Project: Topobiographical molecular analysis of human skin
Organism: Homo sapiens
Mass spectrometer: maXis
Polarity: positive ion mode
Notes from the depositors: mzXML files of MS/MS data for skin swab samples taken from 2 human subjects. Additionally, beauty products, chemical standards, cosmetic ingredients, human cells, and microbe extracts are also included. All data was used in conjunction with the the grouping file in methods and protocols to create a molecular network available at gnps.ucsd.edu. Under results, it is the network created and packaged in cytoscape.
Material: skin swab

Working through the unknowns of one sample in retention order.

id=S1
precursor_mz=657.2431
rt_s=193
- 131.083/3.2
- 140.046/3.0
- 153.050/5.0
- 181.049/100.0 <C9H9O4+>
- 182.051/16.6
- 195.073/2.8
- 199.059/20.7 <C9H11O5+>
- 200.069/4.1
- 233.074/3.1
- 267.154/3.5
- 279.136/4.6 <C19H19O2+>
- 325.090/4.5 <C15H17O8+>
- 326.094/3.1
- 340.186/3.7
- 343.101/53.5 <C15H19O9+>
- 344.106/8.6
- 445.939/2.9
- 449.212/3.0
- 463.156/3.3
- 515.150/2.8
- 639.252/3.4
- 655.234/3.0
END
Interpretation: Best ion formula, uncertain: C30H41O16+.

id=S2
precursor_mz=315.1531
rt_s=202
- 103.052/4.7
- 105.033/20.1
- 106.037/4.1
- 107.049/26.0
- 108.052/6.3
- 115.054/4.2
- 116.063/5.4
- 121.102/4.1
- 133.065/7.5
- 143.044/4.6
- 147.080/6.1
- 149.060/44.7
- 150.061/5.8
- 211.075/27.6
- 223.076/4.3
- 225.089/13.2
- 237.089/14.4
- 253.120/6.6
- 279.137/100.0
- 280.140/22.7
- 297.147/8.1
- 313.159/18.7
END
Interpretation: Likely calcium adduct ion: CaC13H27N2O4+.

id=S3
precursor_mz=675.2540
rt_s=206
- 137.060/7.6 <C8H9O2+>
- 151.038/100.0 <C8H7O3+>
- 152.042/21.2
- 153.055/6.3 <C8H9O3+>
- 163.074/7.3 <C10H11O2+>
- 169.049/25.2 <C8H9O4+>
- 181.050/95.7 <C9H9O4+>
- 182.052/10.5
- 199.059/7.0 <C9H11O5+>
- 219.099/4.8 <C13H15O3+>
- 295.080/11.0 <C14H15O7+>
- 313.091/100.0 <C14H17O8+>
- 314.094/15.6
- 315.096/6.0
- 327.158/17.6 <C20H23O4+>
- 328.156/5.9
- 331.153/11.4 <C19H23O5+>
- 337.104/12.8 <C20H17O5+>
- 343.101/18.0 <C15H19O9+>
- 345.168/11.3 <C20H25O5+>
- 365.135/16.7 <C22H21O5+>
- 421.155/4.7 <C14H29O14+>
END
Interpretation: Tentatively COc1cc(CC(CO)C(CO)Cc2ccc(OC3OC(COC(=O)c4ccc(O)c(OC)c4)C(O)C(O)C3O)c(OC)c2)ccc1O or a related isomer (C34H42O14, [M+H]+). Likely class: Lignan glycosides.
Possible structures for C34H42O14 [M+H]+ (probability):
  COc1cc(CC(CO)C(CO)Cc2ccc(OC3OC(COC(=O)c4ccc(O)c(OC)c4)C(O)C(O)C3O)c(OC)c2)ccc1O 57%
  other 43%

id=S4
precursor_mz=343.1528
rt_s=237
- 105.033/62.1 <C7H5O+>
- 106.036/13.0
- 119.080/7.0
- 125.092/10.3
- 127.074/7.3 <C7H11O2+>
- 143.109/7.3
- 149.095/7.0 <C10H13O+ (C10H10O4 lost)>
- 163.075/100.0 <C10H11O2+ (C10H12O3 lost)>
- 164.077/26.4
- 170.108/7.9
- 203.109/12.7
- 213.060/7.6
- 245.137/7.9
- 265.182/8.8
- 291.158/8.5
- 291.188/7.9
- 293.272/9.4
- 299.171/7.3
- 307.190/7.3
- 307.220/13.6
- 308.192/10.3
- 331.218/7.3
END
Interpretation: Tentatively Di(propylene glycol) dibenzoate, CC(COCC(C)OC(=O)c1ccccc1)OC(=O)c1ccccc1 or a related isomer (C20H22O5, [M+H]+).
Possible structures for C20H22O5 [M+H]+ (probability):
  Di(propylene glycol) dibenzoate, CC(COCC(C)OC(=O)c1ccccc1)OC(=O)c1ccccc1 43%
  2-(2-benzoyloxypropoxy)propyl benzoate, CC(COC(=O)c1ccccc1)OCC(C)OC(=O)c1ccccc1 21%
  3-(3-benzoyloxypropoxy)propyl benzoate, O=C(OCCCOCCCOC(=O)c1ccccc1)c1ccccc1 11%
  3-(2-benzoyloxypropoxy)propyl benzoate, CC(COCCCOC(=O)c1ccccc1)OC(=O)c1ccccc1 3%
  other 22%

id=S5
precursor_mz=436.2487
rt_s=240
- 116.081/24.8
- 127.074/23.0 <C7H11O2+>
- 137.075/21.1
- 141.067/22.0 <C11H9+>
- 183.108/22.0
- 217.148/22.0
- 222.074/22.0 <C11H12NO4+>
- 227.125/100.0 <C12H19O4+>
- 231.124/84.4
- 244.057/29.4
- 245.137/90.9 <C12H21O5+ (C8H17NO4 lost)>
- 302.067/23.0
- 360.185/23.0
- 375.209/24.8
- 383.205/25.7 <C20H31O7+ (2 H2O + NH3 lost)>
- 384.214/32.1
- 401.217/78.9 <C20H33O8+ (H2O + NH3 lost)>
- 402.224/32.1
- 421.172/22.0
- 425.740/29.4
- 433.255/36.7
- 434.219/35.8
END
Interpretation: Best ion formula, uncertain: C20H38NO9+. This scan alone may not settle the call.

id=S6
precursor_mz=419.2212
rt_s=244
- 105.065/4.5
- 111.077/6.0
- 157.085/7.8 <C8H13O3+>
- 163.073/6.9 <C10H11O2+>
- 171.101/5.7 <C9H15O3+>
- 189.113/7.2 <C9H17O4+>
- 213.113/41.4 <C11H17O4+>
- 227.127/58.6 <C12H19O4+ (C8H16O5 lost)>
- 228.129/9.5
- 231.122/16.8 <C11H19O5+ (C9H16O4 lost)>
- 232.124/5.5
- 245.138/53.5 <C12H21O5+ (C8H14O4 lost)>
- 261.106/8.5
- 272.182/5.5
- 283.177/4.5
- 300.108/4.3
- 369.227/8.9
- 383.205/38.0 <C20H31O7+ (2 H2O lost)>
- 384.211/5.5
- 387.234/18.6
- 401.216/100.0 <C20H33O8+ (H2O lost)>
- 402.220/29.5
END
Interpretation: Best ion formula, uncertain: C20H35O9+.

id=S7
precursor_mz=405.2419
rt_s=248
- 125.095/6.8 <C8H13O+>
- 163.075/5.2 <C10H11O2+>
- 171.102/11.9 <C9H15O3+>
- 189.110/10.9 <C9H17O4+>
- 194.121/2.0
- 206.090/2.2
- 217.142/30.9 <C11H21O4+ (C9H16O4 lost)>
- 218.150/2.6
- 227.127/15.3 <C12H19O4+ (C8H18O4 lost)>
- 228.128/3.5
- 229.143/2.6
- 245.136/29.5 <C12H21O5+ (C8H16O3 lost)>
- 246.138/3.9
- 267.154/2.0
- 295.184/3.1
- 369.226/22.1 <C20H33O6+ (2 H2O lost)>
- 370.231/3.9
- 371.228/3.1
- 387.236/100.0 <C20H35O7+ (H2O lost)>
- 388.241/19.3
- 389.245/3.9
- 403.197/2.7
END
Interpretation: Best ion formula, uncertain: C20H37O8+.

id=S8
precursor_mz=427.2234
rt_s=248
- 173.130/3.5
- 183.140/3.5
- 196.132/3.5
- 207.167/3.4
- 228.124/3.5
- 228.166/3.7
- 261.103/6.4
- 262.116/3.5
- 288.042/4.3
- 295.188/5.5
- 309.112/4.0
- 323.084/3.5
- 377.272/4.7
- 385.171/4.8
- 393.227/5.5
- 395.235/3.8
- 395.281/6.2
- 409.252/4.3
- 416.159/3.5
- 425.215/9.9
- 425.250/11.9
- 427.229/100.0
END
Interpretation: Best ion formula, uncertain: C21H34F2NaO5+. Another ion of the same compound would help confirm this.

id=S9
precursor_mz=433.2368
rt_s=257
- 97.103/5.1
- 105.068/2.9
- 107.083/3.4
- 125.094/4.9 <C8H13O+>
- 171.099/7.4 <C9H15O3+>
- 189.111/6.0 <C9H17O4+>
- 227.128/100.0 <C12H19O4+>
- 228.129/11.1
- 235.134/2.3
- 236.095/1.8
- 245.137/53.1 <C12H21O5+ (C9H16O4 lost)>
- 246.142/5.3
- 267.157/2.4
- 312.118/1.8
- 358.707/1.9
- 395.246/1.9
- 397.222/22.7 <C21H33O7+ (2 H2O lost)>
- 398.226/6.7
- 415.231/87.3 <C21H35O8+ (H2O lost)>
- 416.237/19.4
- 416.306/1.8
- 417.236/3.4
END
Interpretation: Best ion formula, uncertain: C21H37O9+.

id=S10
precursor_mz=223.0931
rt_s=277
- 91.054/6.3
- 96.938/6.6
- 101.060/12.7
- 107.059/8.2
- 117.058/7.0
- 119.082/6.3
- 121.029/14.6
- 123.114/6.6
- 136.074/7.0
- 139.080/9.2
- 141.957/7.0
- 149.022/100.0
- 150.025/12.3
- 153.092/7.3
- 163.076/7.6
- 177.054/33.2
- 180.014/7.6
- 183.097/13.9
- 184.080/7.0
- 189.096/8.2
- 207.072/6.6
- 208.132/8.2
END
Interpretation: Best ion formula, uncertain: C10H16NaO4+. Another ion of the same compound would help confirm this.

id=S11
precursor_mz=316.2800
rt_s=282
- 95.084/1.4
- 109.102/1.2
- 149.059/4.7
- 150.063/1.1
- 197.189/2.7
- 214.217/1.7
- 248.237/1.5
- 250.252/11.4 <C17H32N+ (CH6O3 lost)>
- 251.256/2.3
- 262.251/1.3
- 263.236/2.4
- 268.262/1.4
- 278.247/2.5
- 280.263/100.0 <C18H34NO+ (2 H2O lost)>
- 281.266/15.7
- 282.270/2.0
- 298.273/6.2 <C18H36NO2+ (H2O lost)>
- 299.279/1.6
END
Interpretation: Best ion formula, uncertain: C18H38NO3+.

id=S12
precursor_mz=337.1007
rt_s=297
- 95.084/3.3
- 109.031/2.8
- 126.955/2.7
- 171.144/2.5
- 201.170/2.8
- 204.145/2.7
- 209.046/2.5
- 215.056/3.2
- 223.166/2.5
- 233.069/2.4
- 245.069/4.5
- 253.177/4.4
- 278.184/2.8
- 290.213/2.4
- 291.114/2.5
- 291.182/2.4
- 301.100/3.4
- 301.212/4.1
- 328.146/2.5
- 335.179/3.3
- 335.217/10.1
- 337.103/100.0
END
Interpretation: Best ion formula, uncertain: C18H18NaO5+. Another ion of the same compound would help confirm this.

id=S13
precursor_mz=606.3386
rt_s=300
- 125.100/12.9
- 135.079/9.3 <C9H11O+>
- 213.112/19.7 <C11H17O4+>
- 227.126/41.7 <C12H19O4+>
- 261.107/11.6
- 262.109/9.6 <C14H16NO4+>
- 365.135/31.8
- 366.140/12.4
- 383.202/33.8 <C20H31O7+>
- 384.205/9.1
- 397.224/11.6 <C21H33O7+>
- 401.217/44.7 <C20H33O8+>
- 402.219/14.6
- 415.234/39.6 <C21H35O8+ (C8H17NO4 lost)>
- 416.235/9.6
- 553.301/37.9 <C29H45O10+ (2 H2O + NH3 lost)>
- 554.305/20.7
- 571.310/100.0 <C29H47O11+ (H2O + NH3 lost)>
- 572.314/19.4
- 573.317/12.4
- 589.331/16.7
- 590.326/9.9
END
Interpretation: Best ion formula, uncertain: C29H52NO12+.

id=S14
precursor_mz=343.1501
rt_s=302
- 93.073/6.5
- 105.034/71.4 <C7H5O+>
- 106.035/6.0
- 117.066/6.3
- 123.044/6.5 <C7H7O2+>
- 135.081/6.0 <C9H11O+>
- 163.075/100.0 <C10H11O2+ (C10H12O3 lost)>
- 164.079/15.0
- 169.086/6.5 <C9H13O3+ (C11H10O2 lost)>
- 187.095/7.1 <C9H15O4+ (C11H8O lost)>
- 194.066/6.8
- 203.109/6.0
- 218.096/6.8
- 247.168/6.3
- 281.139/6.0
- 289.206/6.3
- 303.115/7.4
- 304.120/7.1
- 309.171/6.0
- 312.150/6.8
- 315.121/6.0 <C18H19O5+ (C2H4 lost)>
- 326.240/6.3
END
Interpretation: Tentatively Di(propylene glycol) dibenzoate, CC(COCC(C)OC(=O)c1ccccc1)OC(=O)c1ccccc1 (C20H22O5, [M+H]+). This scan alone may not settle the call.
Possible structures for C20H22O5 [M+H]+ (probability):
  Di(propylene glycol) dibenzoate, CC(COCC(C)OC(=O)c1ccccc1)OC(=O)c1ccccc1 53%
  2-(2-benzoyloxypropoxy)propyl benzoate, CC(COC(=O)c1ccccc1)OCC(C)OC(=O)c1ccccc1 6%
  3-(3-benzoyloxypropoxy)propyl benzoate, O=C(OCCCOCCCOC(=O)c1ccccc1)c1ccccc1 5%
  other 36%

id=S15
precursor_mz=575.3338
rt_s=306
- 97.101/9.5 <C7H13+>
- 125.097/10.7 <C8H13O+>
- 171.101/8.1 <C9H15O3+>
- 189.112/10.4 <C9H17O4+>
- 227.127/100.0 <C12H19O4+>
- 228.128/11.5
- 245.139/31.3 <C12H21O5+>
- 261.109/8.5 <C15H17O4+>
- 337.104/15.6
- 365.136/11.6
- 369.227/53.7 <C20H33O6+>
- 370.230/18.4
- 371.228/7.8
- 387.237/93.8 <C20H35O7+ (C9H16O4 lost)>
- 388.241/26.0
- 397.219/20.3 <C21H33O7+ (C8H18O4 lost)>
- 415.231/60.0 <C21H35O8+ (C8H16O3 lost)>
- 416.233/29.2
- 539.321/47.4 <C29H47O9+ (2 H2O lost)>
- 540.324/16.7
- 557.330/76.7 <C29H49O10+ (H2O lost)>
- 558.332/26.2
END
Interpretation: Best ion formula, uncertain: C29H51O11+.
